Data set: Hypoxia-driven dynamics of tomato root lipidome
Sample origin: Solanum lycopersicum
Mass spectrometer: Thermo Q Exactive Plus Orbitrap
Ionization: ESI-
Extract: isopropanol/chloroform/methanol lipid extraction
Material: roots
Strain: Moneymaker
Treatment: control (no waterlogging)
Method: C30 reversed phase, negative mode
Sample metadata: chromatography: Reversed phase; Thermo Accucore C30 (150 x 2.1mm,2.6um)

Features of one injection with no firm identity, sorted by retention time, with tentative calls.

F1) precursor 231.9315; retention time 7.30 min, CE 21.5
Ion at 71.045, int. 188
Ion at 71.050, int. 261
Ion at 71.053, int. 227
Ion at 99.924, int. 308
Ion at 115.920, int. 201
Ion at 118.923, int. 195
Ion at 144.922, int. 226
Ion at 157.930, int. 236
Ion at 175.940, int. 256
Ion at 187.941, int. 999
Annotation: Reads as inorganic or metal-containing ion. The spectrum may be mixed.

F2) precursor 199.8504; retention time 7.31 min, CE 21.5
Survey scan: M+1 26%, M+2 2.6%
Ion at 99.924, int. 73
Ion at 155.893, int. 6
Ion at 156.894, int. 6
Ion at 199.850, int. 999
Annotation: Reads as inorganic or metal-containing ion. This scan alone may not settle the call.

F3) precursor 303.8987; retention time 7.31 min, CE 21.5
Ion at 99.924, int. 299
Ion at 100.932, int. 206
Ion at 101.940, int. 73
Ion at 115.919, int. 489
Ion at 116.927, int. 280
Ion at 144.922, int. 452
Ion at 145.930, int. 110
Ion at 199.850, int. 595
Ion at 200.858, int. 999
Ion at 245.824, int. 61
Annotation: Reads as inorganic or metal-containing ion.

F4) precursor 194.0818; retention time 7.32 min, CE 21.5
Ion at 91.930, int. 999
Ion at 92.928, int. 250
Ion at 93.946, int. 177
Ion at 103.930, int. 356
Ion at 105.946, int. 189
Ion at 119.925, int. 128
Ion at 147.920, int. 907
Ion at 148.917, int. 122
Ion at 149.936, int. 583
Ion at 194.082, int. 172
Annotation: Reads as inorganic or metal-containing ion. The spectrum may be mixed.

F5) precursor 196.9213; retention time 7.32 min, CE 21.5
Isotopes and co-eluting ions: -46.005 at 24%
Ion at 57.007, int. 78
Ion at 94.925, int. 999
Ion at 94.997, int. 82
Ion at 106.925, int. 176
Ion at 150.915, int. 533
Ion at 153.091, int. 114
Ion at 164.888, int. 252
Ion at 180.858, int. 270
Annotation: Reads as inorganic or metal-containing ion.

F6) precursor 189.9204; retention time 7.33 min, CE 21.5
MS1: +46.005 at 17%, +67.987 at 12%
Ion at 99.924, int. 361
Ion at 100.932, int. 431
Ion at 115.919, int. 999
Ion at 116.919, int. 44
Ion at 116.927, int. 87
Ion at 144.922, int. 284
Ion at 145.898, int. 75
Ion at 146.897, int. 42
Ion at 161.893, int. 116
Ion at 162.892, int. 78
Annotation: Reads as inorganic or metal-containing ion.

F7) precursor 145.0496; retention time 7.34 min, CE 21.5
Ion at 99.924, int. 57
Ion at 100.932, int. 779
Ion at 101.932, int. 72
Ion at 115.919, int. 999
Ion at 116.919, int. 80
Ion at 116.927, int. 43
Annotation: Reads as inorganic or metal-containing ion. The spectrum may be mixed.

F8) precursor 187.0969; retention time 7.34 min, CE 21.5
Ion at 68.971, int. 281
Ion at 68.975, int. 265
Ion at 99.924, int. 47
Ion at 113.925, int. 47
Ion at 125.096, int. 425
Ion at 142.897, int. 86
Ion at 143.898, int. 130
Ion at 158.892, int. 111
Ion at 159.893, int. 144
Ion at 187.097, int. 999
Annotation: Reads as inorganic or metal-containing ion. This scan alone may not settle the call.

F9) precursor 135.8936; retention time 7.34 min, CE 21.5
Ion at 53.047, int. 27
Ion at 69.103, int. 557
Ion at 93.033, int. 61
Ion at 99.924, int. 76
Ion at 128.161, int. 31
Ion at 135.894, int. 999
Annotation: Reads as inorganic or metal-containing ion. This scan alone may not settle the call.

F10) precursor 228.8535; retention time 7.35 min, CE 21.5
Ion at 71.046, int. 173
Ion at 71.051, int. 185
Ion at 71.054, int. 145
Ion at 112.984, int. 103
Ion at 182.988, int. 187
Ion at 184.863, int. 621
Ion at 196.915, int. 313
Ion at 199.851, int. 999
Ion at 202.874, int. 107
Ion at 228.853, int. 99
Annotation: Reads as inorganic or metal-containing ion. The spectrum may be mixed.

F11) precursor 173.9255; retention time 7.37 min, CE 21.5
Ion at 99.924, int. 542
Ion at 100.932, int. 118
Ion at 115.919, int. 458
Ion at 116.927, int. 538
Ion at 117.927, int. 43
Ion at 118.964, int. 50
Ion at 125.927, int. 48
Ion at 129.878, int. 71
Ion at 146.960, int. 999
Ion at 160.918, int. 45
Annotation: Reads as inorganic or metal-containing ion.

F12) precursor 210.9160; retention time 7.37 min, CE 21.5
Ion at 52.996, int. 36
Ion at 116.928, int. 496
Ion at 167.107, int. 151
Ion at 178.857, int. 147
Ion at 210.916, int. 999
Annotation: Reads as inorganic or metal-containing ion. This scan alone may not settle the call.

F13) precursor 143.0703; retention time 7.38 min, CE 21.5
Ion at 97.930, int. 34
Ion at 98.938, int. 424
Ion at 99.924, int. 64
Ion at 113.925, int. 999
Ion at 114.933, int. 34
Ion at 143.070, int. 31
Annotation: Reads as inorganic or metal-containing ion. The spectrum may be mixed.

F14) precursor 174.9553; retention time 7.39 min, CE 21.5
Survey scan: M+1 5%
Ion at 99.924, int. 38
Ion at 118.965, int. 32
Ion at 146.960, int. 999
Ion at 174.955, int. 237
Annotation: Reads as inorganic or metal-containing ion.

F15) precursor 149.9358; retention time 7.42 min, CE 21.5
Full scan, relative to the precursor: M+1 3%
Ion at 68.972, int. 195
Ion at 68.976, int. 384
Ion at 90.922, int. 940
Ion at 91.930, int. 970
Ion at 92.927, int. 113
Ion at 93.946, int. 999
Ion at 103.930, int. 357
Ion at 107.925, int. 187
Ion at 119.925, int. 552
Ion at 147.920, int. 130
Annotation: Reads as inorganic or metal-containing ion.

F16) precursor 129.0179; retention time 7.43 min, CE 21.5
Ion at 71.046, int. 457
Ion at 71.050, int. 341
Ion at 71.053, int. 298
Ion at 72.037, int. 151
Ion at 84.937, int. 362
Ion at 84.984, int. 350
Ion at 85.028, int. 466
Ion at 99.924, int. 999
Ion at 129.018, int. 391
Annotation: Reads as inorganic or metal-containing ion. This scan alone may not settle the call. The spectrum may be mixed.

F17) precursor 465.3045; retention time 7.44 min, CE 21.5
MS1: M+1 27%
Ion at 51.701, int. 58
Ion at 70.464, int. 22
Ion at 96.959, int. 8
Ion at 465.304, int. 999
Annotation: Ion formula probably C27H45O4S-. This scan alone may not settle the call.

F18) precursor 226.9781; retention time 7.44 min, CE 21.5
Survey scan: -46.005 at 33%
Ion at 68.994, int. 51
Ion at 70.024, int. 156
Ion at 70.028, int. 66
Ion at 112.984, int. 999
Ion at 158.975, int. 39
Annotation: Reads as inorganic or metal-containing ion. This scan alone may not settle the call.

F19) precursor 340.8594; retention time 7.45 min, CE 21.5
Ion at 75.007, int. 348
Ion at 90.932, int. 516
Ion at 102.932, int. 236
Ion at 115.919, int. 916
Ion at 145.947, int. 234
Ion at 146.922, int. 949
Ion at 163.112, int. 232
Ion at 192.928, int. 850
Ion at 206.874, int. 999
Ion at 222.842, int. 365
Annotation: Reads as inorganic or metal-containing ion. The spectrum may be mixed.

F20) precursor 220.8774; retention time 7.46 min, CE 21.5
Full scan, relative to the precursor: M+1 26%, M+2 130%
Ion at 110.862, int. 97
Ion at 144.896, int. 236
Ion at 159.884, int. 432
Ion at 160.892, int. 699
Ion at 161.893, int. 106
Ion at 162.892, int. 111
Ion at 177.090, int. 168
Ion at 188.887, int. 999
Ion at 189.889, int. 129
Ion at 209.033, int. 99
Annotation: Reads as inorganic or metal-containing ion.

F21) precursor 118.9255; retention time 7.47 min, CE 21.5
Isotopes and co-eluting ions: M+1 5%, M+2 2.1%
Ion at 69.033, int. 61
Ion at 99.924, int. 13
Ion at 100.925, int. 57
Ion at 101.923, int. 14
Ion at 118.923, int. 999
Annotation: Reads as inorganic or metal-containing ion.

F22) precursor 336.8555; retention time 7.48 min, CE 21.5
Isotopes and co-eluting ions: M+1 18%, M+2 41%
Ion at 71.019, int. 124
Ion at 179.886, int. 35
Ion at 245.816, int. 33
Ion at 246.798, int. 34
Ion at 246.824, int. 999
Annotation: Reads as inorganic or metal-containing ion. This scan alone may not settle the call.

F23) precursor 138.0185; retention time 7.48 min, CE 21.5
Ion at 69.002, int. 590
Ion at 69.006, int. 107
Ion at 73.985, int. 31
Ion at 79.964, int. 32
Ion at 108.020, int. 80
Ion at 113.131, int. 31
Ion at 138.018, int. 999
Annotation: Reads as inorganic or metal-containing ion. This scan alone may not settle the call.

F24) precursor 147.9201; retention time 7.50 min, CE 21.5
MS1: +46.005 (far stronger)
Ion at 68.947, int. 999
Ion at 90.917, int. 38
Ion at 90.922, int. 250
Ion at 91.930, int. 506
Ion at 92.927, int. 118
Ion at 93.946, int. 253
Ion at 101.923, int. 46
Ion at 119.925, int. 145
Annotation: Reads as inorganic or metal-containing ion.

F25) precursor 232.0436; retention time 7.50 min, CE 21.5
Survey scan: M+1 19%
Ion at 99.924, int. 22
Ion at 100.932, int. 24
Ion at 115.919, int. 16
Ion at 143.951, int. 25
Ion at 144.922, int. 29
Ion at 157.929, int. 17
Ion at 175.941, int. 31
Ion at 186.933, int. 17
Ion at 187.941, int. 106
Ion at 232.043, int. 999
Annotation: Reads as inorganic or metal-containing ion.

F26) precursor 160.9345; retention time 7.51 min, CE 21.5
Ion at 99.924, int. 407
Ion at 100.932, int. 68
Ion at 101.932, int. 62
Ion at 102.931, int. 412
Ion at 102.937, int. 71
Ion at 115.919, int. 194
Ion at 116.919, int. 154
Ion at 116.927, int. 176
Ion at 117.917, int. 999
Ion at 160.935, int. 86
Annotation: Reads as inorganic or metal-containing ion. The spectrum may be mixed.

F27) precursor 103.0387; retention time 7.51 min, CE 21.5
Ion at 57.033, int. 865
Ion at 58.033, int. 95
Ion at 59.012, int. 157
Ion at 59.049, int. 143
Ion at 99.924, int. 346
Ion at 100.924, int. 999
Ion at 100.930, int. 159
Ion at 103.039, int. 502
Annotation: Neutral losses: CH2O2 to 57.033. Formula: undetermined. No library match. The spectrum may be mixed.

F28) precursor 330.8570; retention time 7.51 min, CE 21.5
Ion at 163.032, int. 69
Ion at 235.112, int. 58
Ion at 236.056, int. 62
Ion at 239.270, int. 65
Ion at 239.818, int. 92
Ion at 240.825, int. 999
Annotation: Reads as inorganic or metal-containing ion. This scan alone may not settle the call.

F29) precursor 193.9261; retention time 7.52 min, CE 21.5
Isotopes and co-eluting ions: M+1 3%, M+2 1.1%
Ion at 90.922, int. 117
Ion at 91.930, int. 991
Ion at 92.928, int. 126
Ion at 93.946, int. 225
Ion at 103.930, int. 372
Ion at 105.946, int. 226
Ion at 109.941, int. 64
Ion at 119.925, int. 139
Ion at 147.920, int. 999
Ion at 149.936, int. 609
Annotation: Reads as inorganic or metal-containing ion.

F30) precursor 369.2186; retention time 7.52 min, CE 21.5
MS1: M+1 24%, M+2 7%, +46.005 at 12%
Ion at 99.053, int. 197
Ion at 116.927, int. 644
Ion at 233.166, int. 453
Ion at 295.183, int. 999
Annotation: Ion formula probably C22H29N2O3-. This scan alone may not settle the call.

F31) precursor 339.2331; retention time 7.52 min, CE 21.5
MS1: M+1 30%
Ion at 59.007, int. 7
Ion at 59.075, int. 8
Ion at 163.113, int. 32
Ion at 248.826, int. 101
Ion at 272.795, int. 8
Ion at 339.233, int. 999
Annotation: Ion formula probably C23H31O2-.

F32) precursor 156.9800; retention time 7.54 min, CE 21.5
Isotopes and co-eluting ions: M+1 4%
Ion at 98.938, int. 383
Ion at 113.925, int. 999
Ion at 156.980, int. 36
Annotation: Reads as inorganic or metal-containing ion.

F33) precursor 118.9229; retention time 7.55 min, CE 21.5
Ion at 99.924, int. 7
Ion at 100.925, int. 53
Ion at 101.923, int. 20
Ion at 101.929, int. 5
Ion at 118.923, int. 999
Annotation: Reads as inorganic or metal-containing ion.

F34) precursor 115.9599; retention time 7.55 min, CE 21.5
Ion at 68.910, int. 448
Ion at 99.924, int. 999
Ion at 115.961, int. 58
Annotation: Reads as inorganic or metal-containing ion. This scan alone may not settle the call. The spectrum may be mixed.
